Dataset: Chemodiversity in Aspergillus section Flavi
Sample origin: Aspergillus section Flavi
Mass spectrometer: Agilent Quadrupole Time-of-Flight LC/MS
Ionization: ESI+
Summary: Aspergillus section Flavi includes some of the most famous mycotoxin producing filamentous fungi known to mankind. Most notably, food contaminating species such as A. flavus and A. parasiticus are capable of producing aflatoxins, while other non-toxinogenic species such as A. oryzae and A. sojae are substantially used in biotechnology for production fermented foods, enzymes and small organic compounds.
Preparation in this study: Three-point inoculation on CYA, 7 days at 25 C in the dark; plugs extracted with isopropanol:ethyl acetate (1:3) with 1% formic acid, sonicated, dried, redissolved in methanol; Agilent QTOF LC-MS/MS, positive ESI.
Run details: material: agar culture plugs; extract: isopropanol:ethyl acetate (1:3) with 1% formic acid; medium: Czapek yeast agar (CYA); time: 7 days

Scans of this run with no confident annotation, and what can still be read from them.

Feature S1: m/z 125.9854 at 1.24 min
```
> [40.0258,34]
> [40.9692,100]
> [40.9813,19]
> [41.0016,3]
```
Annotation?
Likely inorganic or metal-containing ion. Estimated probability 0.80.

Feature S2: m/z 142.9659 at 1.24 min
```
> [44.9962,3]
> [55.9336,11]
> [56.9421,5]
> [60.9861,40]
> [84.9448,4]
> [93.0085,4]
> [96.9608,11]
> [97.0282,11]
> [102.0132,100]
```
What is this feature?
Tentative composition C3H5Cl2O2+. Some main peaks are unassigned, so the spectrum may be mixed.

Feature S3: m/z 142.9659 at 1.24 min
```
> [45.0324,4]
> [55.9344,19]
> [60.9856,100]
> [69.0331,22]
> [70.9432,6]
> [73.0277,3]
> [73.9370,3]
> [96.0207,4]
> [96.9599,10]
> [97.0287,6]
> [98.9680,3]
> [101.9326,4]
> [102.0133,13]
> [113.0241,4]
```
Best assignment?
Tentative composition C3H5Cl2O2+. Some main peaks are unassigned, so the spectrum may be mixed.

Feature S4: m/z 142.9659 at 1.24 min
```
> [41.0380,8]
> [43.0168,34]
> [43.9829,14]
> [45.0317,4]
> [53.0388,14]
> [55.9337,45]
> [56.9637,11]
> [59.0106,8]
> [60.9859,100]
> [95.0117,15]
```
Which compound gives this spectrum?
Likely inorganic or metal-containing ion. Estimated probability 0.80.

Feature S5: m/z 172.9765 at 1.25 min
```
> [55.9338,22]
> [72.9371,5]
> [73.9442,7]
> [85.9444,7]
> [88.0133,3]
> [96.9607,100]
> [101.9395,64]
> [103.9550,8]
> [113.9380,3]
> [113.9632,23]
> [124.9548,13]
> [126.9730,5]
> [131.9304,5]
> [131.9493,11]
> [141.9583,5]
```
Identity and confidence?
Likely inorganic or metal-containing ion. Estimated probability 0.80.

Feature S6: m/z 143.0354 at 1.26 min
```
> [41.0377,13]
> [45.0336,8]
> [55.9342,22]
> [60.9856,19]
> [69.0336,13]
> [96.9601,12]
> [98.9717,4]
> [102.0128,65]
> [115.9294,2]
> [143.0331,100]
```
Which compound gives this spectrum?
Small ions: 69.0336 C4H5O+, 45.0336 C2H5O+, 41.0377 C3H5+.

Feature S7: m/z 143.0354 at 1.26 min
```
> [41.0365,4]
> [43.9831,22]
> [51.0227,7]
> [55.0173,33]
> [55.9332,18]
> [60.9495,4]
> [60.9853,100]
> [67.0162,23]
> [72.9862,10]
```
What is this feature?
Small ions: 51.0227 C4H3+.

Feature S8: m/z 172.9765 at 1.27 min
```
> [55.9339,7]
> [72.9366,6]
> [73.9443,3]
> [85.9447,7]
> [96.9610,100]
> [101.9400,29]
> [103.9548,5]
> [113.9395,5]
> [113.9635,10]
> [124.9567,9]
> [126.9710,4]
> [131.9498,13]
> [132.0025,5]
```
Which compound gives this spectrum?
Likely inorganic or metal-containing ion. Estimated probability 0.80.

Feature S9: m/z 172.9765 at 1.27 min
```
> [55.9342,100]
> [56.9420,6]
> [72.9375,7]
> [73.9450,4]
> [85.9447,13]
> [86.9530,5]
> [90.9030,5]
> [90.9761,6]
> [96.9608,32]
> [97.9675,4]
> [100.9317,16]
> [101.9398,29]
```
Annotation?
Likely inorganic or metal-containing ion. Estimated probability 0.80.

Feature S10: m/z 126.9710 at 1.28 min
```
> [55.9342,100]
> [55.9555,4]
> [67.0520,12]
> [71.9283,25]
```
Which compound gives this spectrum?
Tentative composition C3H5Cl2O+. Some main peaks are unassigned, so the spectrum may be mixed.

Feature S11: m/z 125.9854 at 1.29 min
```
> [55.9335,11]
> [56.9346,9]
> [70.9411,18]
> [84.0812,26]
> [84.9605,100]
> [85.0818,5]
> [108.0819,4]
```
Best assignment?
Likely inorganic or metal-containing ion. Estimated probability 0.80.

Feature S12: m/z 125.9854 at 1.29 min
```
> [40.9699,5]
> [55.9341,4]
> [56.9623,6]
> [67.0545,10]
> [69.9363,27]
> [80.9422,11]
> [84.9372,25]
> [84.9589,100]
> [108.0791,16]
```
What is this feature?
Likely inorganic or metal-containing ion. Estimated probability 0.80.

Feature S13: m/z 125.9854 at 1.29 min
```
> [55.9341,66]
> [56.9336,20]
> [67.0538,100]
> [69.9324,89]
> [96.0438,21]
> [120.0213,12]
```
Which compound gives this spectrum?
Likely inorganic or metal-containing ion. A better scan would help confirm this. Estimated probability 0.77.

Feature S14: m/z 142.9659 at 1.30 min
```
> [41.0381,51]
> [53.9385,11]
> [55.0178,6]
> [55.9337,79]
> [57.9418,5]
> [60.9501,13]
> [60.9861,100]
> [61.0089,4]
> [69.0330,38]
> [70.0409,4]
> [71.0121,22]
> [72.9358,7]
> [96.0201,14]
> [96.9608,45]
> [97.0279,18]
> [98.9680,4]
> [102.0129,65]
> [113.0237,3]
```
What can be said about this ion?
Tentative composition C3H5Cl2O2+. Some main peaks are unassigned, so the spectrum may be mixed.

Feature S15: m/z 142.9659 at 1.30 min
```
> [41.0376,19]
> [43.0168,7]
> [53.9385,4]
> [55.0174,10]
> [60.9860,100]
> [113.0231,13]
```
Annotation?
Tentative composition C3H5Cl2O2+. A better scan would help confirm this. Some main peaks are unassigned, so the spectrum may be mixed.

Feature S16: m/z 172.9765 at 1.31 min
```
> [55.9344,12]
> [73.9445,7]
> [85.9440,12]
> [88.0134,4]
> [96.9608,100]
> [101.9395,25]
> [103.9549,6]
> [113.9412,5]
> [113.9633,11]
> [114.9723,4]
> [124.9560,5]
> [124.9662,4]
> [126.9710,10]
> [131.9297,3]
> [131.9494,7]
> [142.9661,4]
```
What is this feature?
Likely inorganic or metal-containing ion. Estimated probability 0.80.
